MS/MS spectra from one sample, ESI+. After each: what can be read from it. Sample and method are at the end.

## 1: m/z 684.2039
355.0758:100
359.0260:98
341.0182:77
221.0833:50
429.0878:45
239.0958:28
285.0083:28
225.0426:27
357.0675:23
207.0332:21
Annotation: Reads as siloxane background ion. This scan alone may not settle the call. Elutes at 10.8 min.

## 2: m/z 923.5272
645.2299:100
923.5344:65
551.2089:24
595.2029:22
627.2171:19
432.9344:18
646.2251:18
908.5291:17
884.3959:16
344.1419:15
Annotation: Best ion formula, uncertain: C55H72N4NaO7+. Elutes at 11.1 min.

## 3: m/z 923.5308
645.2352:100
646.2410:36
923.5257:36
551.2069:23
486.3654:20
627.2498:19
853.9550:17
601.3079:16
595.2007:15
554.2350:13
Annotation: Best ion formula, uncertain: C55H72N4NaO7+. Another ion of the same compound would help confirm this. Elutes at 11.2 min.

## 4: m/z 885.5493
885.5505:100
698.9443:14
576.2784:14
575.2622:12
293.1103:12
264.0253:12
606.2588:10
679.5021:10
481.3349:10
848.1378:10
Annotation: Likely formula C55H72N4O6 ([M+H]+, ion C55H73N4O6+). Likely class: Tetrapyrroles and derivatives. This scan alone may not settle the call. Elutes at 11.2 min.
Candidates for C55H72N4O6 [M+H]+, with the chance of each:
  30% C=CC1=C(C)C2=NC1=CC1=NC(=C(CC)C1=CO)C=c1[nH]c3c(c1C)C(=O)C(C(=O)OC)C=3C1=NC(=C2)C(C)C1CCC(=O)OCC=C(C)CCCC(C)CCCC(C)CCCC(C)C
  5% C=CC1=C(C)C2=NC1=CC1=NC(=CC3=NC4=C(C5=NC(=C2)C(C)C5CCC(=O)OCC=C(C)CCCC(C)CCCC(C)CCCC(C)C)C(O)(C(=O)OC)C(=O)C4=C3C)C(CC)=C1C
  3% C=CC1=C2C=C3N=C(C=c4[nH]c5c(c4C)C(=O)C(C(=O)OC)C=5C4=NC(=CC(=N2)C1=CO)C(C)C4CCC(=O)OCC=C(C)CCCC(C)CCCC(C)CCCC(C)C)C(CC)=C3C
  62% something else

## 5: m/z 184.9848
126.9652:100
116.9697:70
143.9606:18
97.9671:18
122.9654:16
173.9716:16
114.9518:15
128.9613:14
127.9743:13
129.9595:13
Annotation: Reads as inorganic or metal-containing ion. Elutes at 11.3 min.

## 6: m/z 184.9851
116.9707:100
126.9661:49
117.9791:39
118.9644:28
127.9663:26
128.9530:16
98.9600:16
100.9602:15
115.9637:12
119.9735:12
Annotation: Reads as inorganic or metal-containing ion. Elutes at 11.3 min.

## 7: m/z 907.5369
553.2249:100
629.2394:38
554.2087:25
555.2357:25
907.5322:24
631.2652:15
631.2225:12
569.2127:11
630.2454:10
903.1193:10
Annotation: Best ion formula, uncertain: C55H72N4NaO6+. This scan alone may not settle the call. Elutes at 11.4 min.
Candidates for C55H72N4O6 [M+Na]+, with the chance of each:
  15% Pheophytin-b, C=Cc1c(C)c2cc3nc(c4c5[nH]c(cc6nc(cc1[nH]2)C(C=O)=C6CC)c(C)c5C(=O)C4C(=O)OC)C(CCC(=O)OCC=C(C)CCCC(C)CCCC(C)CCCC(C)C)C3C
  3% C=CC1=C(C)C2=NC1=CC1=NC(=CC3=NC4=C(C5=NC(=C2)C(C)C5CC(O)C(=O)OCC=C(C)CCCC(C)CCCC(C)CCCC(C)C)C(C(=O)OC)C(=O)C4=C3C)C(CC)=C1C
  82% something else

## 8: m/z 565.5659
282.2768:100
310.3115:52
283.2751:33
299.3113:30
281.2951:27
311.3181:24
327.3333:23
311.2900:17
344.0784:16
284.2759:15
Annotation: Best ion formula, uncertain: C36H73N2O2+. Elutes at 11.4 min.
Candidates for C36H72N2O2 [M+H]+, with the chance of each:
  29% N-[2-(hexadecanoylamino)ethyl]octadecanamide, CCCCCCCCCCCCCCCCCC(=O)NCCNC(=O)CCCCCCCCCCCCCCC
  10% N-[4-(hexadecanoylamino)butyl]hexadecanamide, CCCCCCCCCCCCCCCC(=O)NCCCCNC(=O)CCCCCCCCCCCCCCC
  61% something else

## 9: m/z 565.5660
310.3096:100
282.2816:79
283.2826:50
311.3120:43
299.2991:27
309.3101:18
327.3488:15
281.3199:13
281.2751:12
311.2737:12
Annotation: Peaks explained: 310.3096 C20H40NO+, 281.3199 C20H41+. Best ion formula, uncertain: C36H73N2O2+. Elutes at 11.5 min.

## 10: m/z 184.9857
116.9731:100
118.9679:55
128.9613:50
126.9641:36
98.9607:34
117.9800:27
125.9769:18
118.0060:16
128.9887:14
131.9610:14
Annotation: Reads as inorganic or metal-containing ion. Elutes at 11.9 min.

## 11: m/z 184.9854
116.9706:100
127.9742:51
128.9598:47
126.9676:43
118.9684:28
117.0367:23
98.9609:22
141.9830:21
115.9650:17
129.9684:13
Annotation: Reads as inorganic or metal-containing ion. Elutes at 11.9 min.

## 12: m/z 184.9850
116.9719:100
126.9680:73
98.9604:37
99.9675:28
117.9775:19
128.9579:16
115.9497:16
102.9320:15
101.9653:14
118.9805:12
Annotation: Reads as inorganic or metal-containing ion. Elutes at 12.0 min.

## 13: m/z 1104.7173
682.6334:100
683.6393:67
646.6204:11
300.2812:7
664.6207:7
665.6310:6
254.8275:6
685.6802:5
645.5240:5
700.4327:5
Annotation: Fragments: 682.6334 C42H84NO5+, 646.6204 C39H85NO3P+. Best ion formula, uncertain: C54H107NO19P+. Elutes at 12.3 min.
Candidates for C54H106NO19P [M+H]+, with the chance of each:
  38% MIPC-D (C24), CCCCCCCCCCCCCCCCCCCCCC(O)C(O)C(=O)NC(COP(=O)(O)OC1C(O)C(O)C(O)C(O)C1OC1OC(CO)C(O)C(O)C1O)C(O)C(O)CCCCCCCCCCCCCC
  62% something else

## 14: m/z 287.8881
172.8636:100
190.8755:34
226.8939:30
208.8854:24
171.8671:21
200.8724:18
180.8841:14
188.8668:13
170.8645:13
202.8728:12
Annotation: Best ion formula, uncertain: C4H5Cl2KNO5S+. This scan alone may not settle the call. Elutes at 12.5 min.

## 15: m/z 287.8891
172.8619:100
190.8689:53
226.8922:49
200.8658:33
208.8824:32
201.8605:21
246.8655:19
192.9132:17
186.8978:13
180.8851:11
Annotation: Best ion formula, uncertain: C4H5Cl2KNO5S+. Elutes at 12.5 min.

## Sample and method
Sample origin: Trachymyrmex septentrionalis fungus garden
Mass spectrometer: maXis
Preparation in this study: Fungus gardens extracted with dichloromethane:methanol 2:1; UltiMate 3000 UPLC, Kinetex C18 1.7 um 50x2.1 mm column, maXis Q-TOF, ESI positive.
Extract: dichloromethane-methanol 2:1
Method: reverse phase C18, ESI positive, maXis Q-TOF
Material: fungus garden
Latitude and longitude as deposited: 30.48 N, 84.38 W
Dataset: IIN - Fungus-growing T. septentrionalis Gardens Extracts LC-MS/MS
